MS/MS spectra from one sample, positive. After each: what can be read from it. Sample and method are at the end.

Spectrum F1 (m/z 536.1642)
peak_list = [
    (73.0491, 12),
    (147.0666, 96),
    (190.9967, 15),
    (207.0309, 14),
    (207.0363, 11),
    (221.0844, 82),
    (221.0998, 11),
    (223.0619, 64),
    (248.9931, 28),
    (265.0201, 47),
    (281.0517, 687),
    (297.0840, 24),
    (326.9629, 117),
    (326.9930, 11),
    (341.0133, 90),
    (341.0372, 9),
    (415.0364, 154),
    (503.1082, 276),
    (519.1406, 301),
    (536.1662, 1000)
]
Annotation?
Likely siloxane background ion. Estimated probability 0.95. Retention time: 6.9 min.

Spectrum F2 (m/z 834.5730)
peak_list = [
    (173.1319, 8),
    (201.1639, 9),
    (211.1484, 10),
    (213.1644, 12),
    (215.1801, 12),
    (223.1474, 10),
    (227.1792, 20),
    (239.2367, 22),
    (257.2480, 13),
    (269.2260, 16),
    (283.2426, 10),
    (293.2262, 80, "C22H29+"),
    (311.2378, 162, "C22H31O+"),
    (313.2739, 805, "C19H37O3+"),
    (385.2750, 173, "C25H37O3+"),
    (415.2653, 8),
    (489.3063, 120, "C26H41N4O5+"),
    (561.3051, 94, "C32H41N4O5+"),
    (623.5042, 95),
    (641.5146, 337),
    (649.5193, 107),
    (799.5374, 20),
    (817.5426, 48, "C48H73N4O7+ loss of NH3"),
    (831.9072, 13),
    (834.5715, 1000, "C48H76N5O7+ precursor")
]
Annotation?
Ion formula probably C48H76N5O7+. Another ion of the same compound would help confirm this. Estimated probability 0.60. Retention time: 5.3 min.

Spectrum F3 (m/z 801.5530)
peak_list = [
    (203.1432, 72, "C14H19O+"),
    (219.1743, 1000, "C15H23O+"),
    (560.2779, 12),
    (566.3594, 19),
    (601.5189, 13),
    (616.3385, 15),
    (672.3990, 23),
    (728.4654, 86, "C44H62N3O6+ loss of C4H11N"),
    (784.5272, 400, "C48H70N3O6+ loss of NH3"),
    (798.9970, 24),
    (801.5527, 663, "C48H73N4O6+ precursor")
]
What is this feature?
Tentatively Irganox 3114, CC(C)(C)c1cc(Cn2c(=O)n(Cc3cc(C(C)(C)C)c(O)c(C(C)(C)C)c3)c(=O)n(Cc3cc(C(C)(C)C)c(O)c(C(C)(C)C)c3)c2=O)cc(C(C)(C)C)c1O (C48H69N3O6, [M+NH4]+). Estimated probability 0.66. Retention time: 5.6 min.
Ranked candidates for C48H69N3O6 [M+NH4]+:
- Irganox 3114, CC(C)(C)c1cc(Cn2c(=O)n(Cc3cc(C(C)(C)C)c(O)c(C(C)(C)C)c3)c(=O)n(Cc3cc(C(C)(C)C)c(O)c(C(C)(C)C)c3)c2=O)cc(C(C)(C)C)c1O, p=66%
- not listed, p=34%

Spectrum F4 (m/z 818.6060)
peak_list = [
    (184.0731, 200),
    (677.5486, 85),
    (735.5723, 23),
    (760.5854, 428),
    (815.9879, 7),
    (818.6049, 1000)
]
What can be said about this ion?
Ion formula probably C48H85NO7P+. Retention time: 6.6 min.

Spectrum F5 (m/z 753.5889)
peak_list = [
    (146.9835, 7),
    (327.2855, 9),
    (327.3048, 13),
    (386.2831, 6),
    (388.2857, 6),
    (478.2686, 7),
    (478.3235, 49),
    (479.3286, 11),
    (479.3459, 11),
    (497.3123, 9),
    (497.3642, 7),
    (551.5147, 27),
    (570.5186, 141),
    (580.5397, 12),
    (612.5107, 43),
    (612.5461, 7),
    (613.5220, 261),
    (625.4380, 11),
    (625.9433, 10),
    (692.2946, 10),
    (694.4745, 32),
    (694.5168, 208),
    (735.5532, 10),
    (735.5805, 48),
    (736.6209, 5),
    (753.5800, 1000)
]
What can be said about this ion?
Mass differences fit H2O to 735.5805, C3H9N to 694.5168. Retention time: 6.6 min.

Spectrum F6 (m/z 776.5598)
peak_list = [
    (131.0856, 11),
    (184.0730, 10),
    (294.3156, 55, "C20H40N+"),
    (307.2998, 57, "C21H39O+"),
    (354.2797, 15),
    (385.2736, 960),
    (392.2925, 627),
    (448.3167, 12),
    (466.3265, 27),
    (508.2831, 91, "C27H43NO6P+"),
    (635.5400, 364, "C43H71O3+"),
    (758.5490, 56, "C45H77NO6P+ loss of H2O"),
    (774.0832, 21),
    (776.5586, 1000, "C45H79NO7P+ precursor")
]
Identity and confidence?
A weak lead: PE O-40:7, C45H78NO7P, [M+H]+. Estimated probability 0.51. Retention time: 7.2 min.

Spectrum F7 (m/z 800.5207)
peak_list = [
    (184.0721, 23),
    (595.4750, 12),
    (600.5074, 10),
    (617.4523, 140),
    (741.4467, 154, "C41H67NaO8P+ loss of C3H9N"),
    (742.5361, 7),
    (780.5648, 6),
    (800.5237, 1000, "C44H76NNaO8P+ precursor")
]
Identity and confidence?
A weak lead: PC 36:6, C44H76NO8P, [M+Na]+. Estimated probability 0.60. Retention time: 5.5 min.

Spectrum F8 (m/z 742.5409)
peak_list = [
    (124.9995, 5),
    (149.0224, 43, "C8H5O3+"),
    (184.0730, 189, "C5H15NO4P+"),
    (205.0845, 32, "C12H13O3+"),
    (279.1572, 178, "C16H23O4+"),
    (281.0564, 5),
    (296.1827, 21),
    (352.3416, 5),
    (352.3658, 11),
    (429.3716, 236, "C29H49O2+"),
    (447.3380, 9),
    (447.3572, 6),
    (447.3831, 29, "C29H51O3+"),
    (464.4087, 29, "C29H54NO3+"),
    (559.4786, 6),
    (601.5089, 26),
    (601.5475, 5),
    (627.5314, 9),
    (638.1517, 7),
    (683.4197, 6),
    (689.5402, 8),
    (689.5860, 5),
    (742.5398, 1000, "C41H77NO8P+ precursor")
]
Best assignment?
Ion formula probably C41H77NO8P+. This scan alone may not settle the call. Estimated probability 0.71. Retention time: 5.5 min.

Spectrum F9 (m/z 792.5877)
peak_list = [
    (184.0736, 123, "C5H15NO4P+"),
    (365.3051, 59, "C23H41O3+"),
    (649.5172, 11),
    (650.5250, 18),
    (651.5338, 1000),
    (734.5690, 281)
]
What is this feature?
Probably PC O-38:6, C46H82NO7P, as [M+H]+. This scan alone may not settle the call. Estimated probability 0.75. Retention time: 6.6 min.

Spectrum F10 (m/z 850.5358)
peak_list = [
    (184.0728, 13),
    (551.4994, 22),
    (577.5177, 62),
    (645.4842, 7),
    (649.5221, 5),
    (650.5107, 18),
    (650.5378, 10),
    (667.4685, 124),
    (791.4632, 148, "C45H69NaO8P+ loss of C3H9N"),
    (832.5842, 33),
    (833.5712, 16),
    (850.5385, 1000, "C48H78NNaO8P+ precursor")
]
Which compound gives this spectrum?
Ion C48H78NNaO8P+, likely [M+Na]+ of C48H78NO8P; structure open. Estimated probability 0.84. Retention time: 5.4 min.

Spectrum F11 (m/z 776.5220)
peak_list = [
    (146.9821, 7),
    (184.0723, 23, "C5H15NO4P+"),
    (339.2899, 98, "C21H39O3+"),
    (340.2919, 109),
    (571.4733, 15, "C37H63O4+"),
    (593.4553, 139),
    (635.4899, 10),
    (717.4484, 136, "C41H66O8P+ loss of C3H9N"),
    (730.5372, 15),
    (731.5384, 17),
    (758.5328, 11),
    (776.5277, 1000, "C44H75NO8P+ precursor")
]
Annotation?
Probably PC 36:7, C44H74NO8P, as [M+H]+. Estimated probability 0.81. Retention time: 5.6 min.

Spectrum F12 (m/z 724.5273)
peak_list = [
    (119.0856, 18),
    (121.1017, 13),
    (129.0549, 15),
    (131.0856, 14),
    (133.1011, 17),
    (135.1176, 10),
    (157.1013, 13),
    (171.1158, 17),
    (175.1474, 11),
    (185.1327, 11),
    (203.1795, 55, "C15H23+"),
    (266.2843, 67, "C18H36N+"),
    (269.2273, 52, "C20H29+"),
    (279.2694, 60, "C19H35O+"),
    (287.2384, 16),
    (330.2803, 22),
    (361.2744, 1000, "C23H37O3+"),
    (364.2616, 705),
    (420.2871, 15),
    (438.2993, 36),
    (484.2848, 120, "C25H43NO6P+"),
    (583.5096, 424, "C39H67O3+"),
    (706.5170, 64, "C41H73NO6P+ loss of H2O"),
    (722.2196, 20),
    (724.5267, 967, "C41H75NO7P+ precursor")
]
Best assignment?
A weak lead: PE O-36:5, C41H74NO7P, [M+H]+. Estimated probability 0.59. Retention time: 6.7 min.

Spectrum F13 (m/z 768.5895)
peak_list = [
    (184.0733, 141, "C5H15NO4P+"),
    (625.5258, 16),
    (626.5245, 15),
    (627.5347, 1000, "C41H71O4+"),
    (760.5856, 72),
    (766.1127, 10)
]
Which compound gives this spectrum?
Ion C44H83NO7P+, likely [M+H]+ of C44H82NO7P; structure open. Estimated probability 0.75. Retention time: 6.7 min.

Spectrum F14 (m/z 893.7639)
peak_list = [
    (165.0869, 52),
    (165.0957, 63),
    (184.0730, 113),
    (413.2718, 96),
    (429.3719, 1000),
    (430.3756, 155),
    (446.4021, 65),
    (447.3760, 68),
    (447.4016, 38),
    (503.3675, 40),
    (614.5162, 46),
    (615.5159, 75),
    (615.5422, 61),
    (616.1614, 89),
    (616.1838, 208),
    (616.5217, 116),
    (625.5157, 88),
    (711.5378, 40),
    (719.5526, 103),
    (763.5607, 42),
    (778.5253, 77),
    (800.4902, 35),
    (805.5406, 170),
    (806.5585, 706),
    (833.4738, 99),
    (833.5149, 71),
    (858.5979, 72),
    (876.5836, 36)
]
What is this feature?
Ion formula probably C58H101O6+. Another ion of the same compound would help confirm this. Retention time: 5.5 min.

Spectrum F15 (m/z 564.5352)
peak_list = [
    (250.2503, 42),
    (252.2684, 17),
    (262.2517, 473, "C18H32N+"),
    (264.2688, 145, "C18H34N+"),
    (280.2651, 72, "C18H34NO+"),
    (282.2790, 32),
    (516.5050, 10),
    (528.5107, 97, "C36H66NO+ loss of 2 H2O"),
    (546.5233, 1000, "C36H68NO2+ loss of H2O"),
    (564.5336, 203, "C36H70NO3+ precursor")
]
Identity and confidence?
A weak lead: Cer 36:2;O2, C36H69NO3, [M+H]+. Estimated probability 0.58. Retention time: 7.0 min.

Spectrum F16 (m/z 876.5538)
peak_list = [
    (577.5174, 110),
    (603.5329, 67),
    (671.5036, 8),
    (693.4849, 169),
    (817.4779, 143, "C47H71NaO8P+ loss of C3H9N"),
    (873.7559, 6),
    (876.5517, 1000, "C50H80NNaO8P+ precursor")
]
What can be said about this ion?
Ion C50H80NNaO8P+, likely [M+Na]+ of C50H80NO8P; structure open. Estimated probability 0.87. Retention time: 5.7 min.

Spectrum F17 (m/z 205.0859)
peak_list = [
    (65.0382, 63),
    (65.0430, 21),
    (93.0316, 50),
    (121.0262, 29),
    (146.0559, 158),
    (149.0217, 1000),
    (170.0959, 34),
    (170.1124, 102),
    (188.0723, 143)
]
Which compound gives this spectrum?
Composition C12H13O3+; not identified further. This scan alone may not settle the call. Much of the strong signal is not assigned to this ion. Retention time: 6.7 min.

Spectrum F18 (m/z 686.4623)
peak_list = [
    (113.1322, 22),
    (149.0224, 285, "C8H5O3+"),
    (167.0328, 75, "C8H7O4+"),
    (205.0860, 78, "C12H13O3+"),
    (261.1473, 28),
    (279.1588, 318, "C16H23O4+"),
    (371.2597, 18),
    (389.2670, 19),
    (391.2840, 1000, "C24H39O4+"),
    (408.3145, 30),
    (497.4092, 13),
    (545.4565, 73, "C35H61O4+"),
    (571.4728, 50, "C37H63O4+"),
    (616.1860, 20),
    (645.2866, 12),
    (651.5172, 16),
    (669.4683, 13),
    (686.4708, 247)
]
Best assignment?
Ion formula probably C40H64NO8+. Another ion of the same compound would help confirm this. Estimated probability 0.64. Retention time: 5.4 min.

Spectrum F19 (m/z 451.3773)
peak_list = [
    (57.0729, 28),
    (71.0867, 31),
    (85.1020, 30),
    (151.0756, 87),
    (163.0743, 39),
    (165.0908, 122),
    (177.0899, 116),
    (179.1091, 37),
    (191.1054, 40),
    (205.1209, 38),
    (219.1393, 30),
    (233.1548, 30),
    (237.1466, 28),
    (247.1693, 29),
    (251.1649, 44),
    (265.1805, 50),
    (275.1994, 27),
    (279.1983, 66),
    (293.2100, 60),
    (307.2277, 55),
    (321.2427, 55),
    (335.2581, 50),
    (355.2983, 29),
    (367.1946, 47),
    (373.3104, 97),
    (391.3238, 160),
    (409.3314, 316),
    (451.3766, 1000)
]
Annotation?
Mass differences fit C3H6 to 409.3314. By mass alone: 85.1020 C6H13+. Retention time: 5.6 min.

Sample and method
Organism or sample type: Mus musculus
Genotype: wild type
Material: liver
Medium: high fat diet for 10 weeks
Method: QTOF positive mode
Dataset: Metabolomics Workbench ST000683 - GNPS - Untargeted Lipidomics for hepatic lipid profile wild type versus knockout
Tags: Metabolomics Workbench, ST000683, MS analysis
